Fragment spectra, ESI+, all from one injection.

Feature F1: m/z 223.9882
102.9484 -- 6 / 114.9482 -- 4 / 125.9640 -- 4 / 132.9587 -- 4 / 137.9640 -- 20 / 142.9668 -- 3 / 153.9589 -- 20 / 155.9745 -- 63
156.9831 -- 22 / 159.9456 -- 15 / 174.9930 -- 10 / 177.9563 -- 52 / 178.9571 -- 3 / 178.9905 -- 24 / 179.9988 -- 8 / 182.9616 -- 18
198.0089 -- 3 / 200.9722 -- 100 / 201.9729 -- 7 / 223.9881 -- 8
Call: Likely inorganic or metal-containing ion. Confidence 0.80. It comes off at 9.2 min.

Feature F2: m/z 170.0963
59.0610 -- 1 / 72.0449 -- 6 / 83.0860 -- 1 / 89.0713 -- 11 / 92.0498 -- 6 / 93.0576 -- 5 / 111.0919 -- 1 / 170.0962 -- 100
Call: Ion formula C12H12N+; adduct and structure open. It comes off at 9.2 min.

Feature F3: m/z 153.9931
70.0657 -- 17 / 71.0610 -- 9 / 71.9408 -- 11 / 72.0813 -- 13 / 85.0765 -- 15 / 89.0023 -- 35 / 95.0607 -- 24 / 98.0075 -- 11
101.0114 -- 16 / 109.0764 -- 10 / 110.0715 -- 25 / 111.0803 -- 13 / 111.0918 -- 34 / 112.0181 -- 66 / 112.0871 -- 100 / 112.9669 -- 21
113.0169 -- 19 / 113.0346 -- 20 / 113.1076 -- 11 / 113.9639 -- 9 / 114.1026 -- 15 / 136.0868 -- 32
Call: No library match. Formula: undetermined. It comes off at 9.2 min.

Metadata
MS platform: Q Exactive
Method: C18 positive ESI Q Exactive Plus
Run type: standard
Title: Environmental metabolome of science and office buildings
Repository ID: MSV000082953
